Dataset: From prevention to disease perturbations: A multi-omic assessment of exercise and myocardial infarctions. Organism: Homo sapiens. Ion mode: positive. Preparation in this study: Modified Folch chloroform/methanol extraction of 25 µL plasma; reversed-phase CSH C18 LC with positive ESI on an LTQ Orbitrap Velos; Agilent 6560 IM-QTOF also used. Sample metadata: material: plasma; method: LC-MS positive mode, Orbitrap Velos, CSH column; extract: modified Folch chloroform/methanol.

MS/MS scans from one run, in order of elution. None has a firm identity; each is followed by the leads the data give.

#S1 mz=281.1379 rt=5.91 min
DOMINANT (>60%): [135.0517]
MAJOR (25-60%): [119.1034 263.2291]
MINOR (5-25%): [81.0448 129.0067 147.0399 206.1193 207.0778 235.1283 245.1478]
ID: The ion is C15H21O5+. A better scan would help confirm this. Some main peaks are unassigned, so the spectrum may be mixed.

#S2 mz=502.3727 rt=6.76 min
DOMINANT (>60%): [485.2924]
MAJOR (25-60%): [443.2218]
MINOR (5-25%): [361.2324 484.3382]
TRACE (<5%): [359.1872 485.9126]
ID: Best ion formula, uncertain: C27H52NO7+. A better scan would help confirm this. Some main peaks are unassigned, so the spectrum may be mixed.

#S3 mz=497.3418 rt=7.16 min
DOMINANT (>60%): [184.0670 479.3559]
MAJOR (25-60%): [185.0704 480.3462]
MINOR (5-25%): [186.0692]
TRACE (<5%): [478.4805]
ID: Best ion formula, uncertain: C24H51NO7P+. The selected precursor is its M+1 isotope peak.

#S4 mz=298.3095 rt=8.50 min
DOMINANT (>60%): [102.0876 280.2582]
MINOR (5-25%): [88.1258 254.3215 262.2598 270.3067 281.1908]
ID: Best ion formula, uncertain: C19H40NO+.

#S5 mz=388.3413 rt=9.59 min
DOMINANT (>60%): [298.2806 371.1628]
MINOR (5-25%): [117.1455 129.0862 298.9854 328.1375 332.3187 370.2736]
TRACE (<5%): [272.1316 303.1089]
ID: Best ion formula, uncertain: C22H46NO4+. A better scan would help confirm this. Some main peaks are unassigned, so the spectrum may be mixed.

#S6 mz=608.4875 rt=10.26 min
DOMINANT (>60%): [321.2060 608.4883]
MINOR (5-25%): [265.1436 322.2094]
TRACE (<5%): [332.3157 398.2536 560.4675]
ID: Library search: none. Ranked ion formulas (unconfirmed): C36H66NO6+, score 0.84. Assuming C36H66NO6+: main product ions: 321.2060 C19H29O4+, 265.1436 C15H21O4+.

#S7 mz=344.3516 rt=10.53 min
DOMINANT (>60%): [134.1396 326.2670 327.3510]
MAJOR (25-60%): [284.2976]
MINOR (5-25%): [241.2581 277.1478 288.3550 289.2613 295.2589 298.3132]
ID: Best ion formula, uncertain: C21H46NO2+.

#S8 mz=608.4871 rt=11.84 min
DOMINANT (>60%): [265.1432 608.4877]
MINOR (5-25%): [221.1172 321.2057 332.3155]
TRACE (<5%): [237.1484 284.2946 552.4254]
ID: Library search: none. Ranked ion formulas (unconfirmed): C36H66NO6+, score 0.90. Assuming C36H66NO6+: main product ions: 332.3155 C19H42NO3+, 321.2057 C19H29O4+, 265.1432 C15H21O4+, 237.1484 C14H21O3+, 221.1172 C13H17O3+.

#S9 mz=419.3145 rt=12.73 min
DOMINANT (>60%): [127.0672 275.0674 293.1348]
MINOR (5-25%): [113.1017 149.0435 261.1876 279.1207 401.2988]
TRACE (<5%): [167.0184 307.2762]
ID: Best ion formula, uncertain: C26H43O4+. A better scan would help confirm this. Some main peaks are unassigned, so the spectrum may be mixed.

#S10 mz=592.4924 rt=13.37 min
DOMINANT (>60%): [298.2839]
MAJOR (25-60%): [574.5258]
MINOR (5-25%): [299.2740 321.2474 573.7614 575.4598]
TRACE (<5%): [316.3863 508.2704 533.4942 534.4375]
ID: Best ion formula, uncertain: C36H66NO5+.

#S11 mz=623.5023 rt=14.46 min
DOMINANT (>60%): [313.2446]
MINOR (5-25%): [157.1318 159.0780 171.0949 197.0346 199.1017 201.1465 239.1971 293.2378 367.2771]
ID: The ion is C41H67O4+. A better scan would help confirm this. Some main peaks are unassigned, so the spectrum may be mixed.

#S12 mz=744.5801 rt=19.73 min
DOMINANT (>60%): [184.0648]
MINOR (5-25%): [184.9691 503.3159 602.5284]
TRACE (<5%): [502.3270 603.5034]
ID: Tentatively the lipid PC O-34:3 (C42H80NO7P, [M+H]+). The selected precursor is its M+2 isotope peak.

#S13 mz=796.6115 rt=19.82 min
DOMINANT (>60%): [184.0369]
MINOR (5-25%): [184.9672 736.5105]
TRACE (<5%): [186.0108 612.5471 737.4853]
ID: Probably PC O-38:5, C46H84NO7P, as [M+H]+. The selected precursor is its M+2 isotope peak.

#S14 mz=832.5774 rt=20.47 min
DOMINANT (>60%): [649.5160]
MAJOR (25-60%): [146.9815 [C2H5NaO4P+]]
MINOR (5-25%): [341.3044 [C21H41O3+] 627.5333 773.5064 [C43H75NaO8P+ loss of C3H9N]]
TRACE (<5%): [489.2354 [C25H39NaO6P+] 832.5842 [precursor]]
ID: Tentatively the lipid PC 38:4 (C46H84NO8P, [M+Na]+).

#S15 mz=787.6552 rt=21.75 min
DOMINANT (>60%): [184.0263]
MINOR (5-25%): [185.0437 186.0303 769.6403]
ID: Best ion formula, uncertain: C45H90N2O6P+. The selected precursor is its M+2 isotope peak.

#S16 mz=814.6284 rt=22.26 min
DOMINANT (>60%): [184.0372 [C4H11NO5P+]]
MAJOR (25-60%): [814.6298 [precursor]]
MINOR (5-25%): [185.0122 796.6555 797.6666]
ID: Best ion formula, uncertain: C46H89NO8P+.

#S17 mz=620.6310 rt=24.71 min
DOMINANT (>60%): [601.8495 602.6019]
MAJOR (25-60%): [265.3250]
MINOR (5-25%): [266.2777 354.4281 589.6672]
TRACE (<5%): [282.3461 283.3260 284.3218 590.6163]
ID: The ion is C41H82NO2+. A better scan would help confirm this. Some main peaks are unassigned, so the spectrum may be mixed.

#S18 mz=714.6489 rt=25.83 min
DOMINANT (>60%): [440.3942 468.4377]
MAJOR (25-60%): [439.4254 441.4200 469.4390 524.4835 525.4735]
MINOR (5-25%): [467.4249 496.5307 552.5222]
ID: Best ion formula, uncertain: C43H86NO6+. The selected precursor is its M+2 isotope peak.

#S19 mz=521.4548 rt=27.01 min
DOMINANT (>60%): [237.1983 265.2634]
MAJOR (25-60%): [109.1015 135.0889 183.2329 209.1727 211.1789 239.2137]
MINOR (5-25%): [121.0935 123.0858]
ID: The ion is C33H61O4+. A better scan would help confirm this. Some main peaks are unassigned, so the spectrum may be mixed.

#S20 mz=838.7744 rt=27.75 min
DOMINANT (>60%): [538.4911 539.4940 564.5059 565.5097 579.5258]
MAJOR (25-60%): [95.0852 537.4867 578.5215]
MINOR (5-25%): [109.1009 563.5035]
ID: The ion is C52H102NO6+. The selected precursor is its M+2 isotope peak.
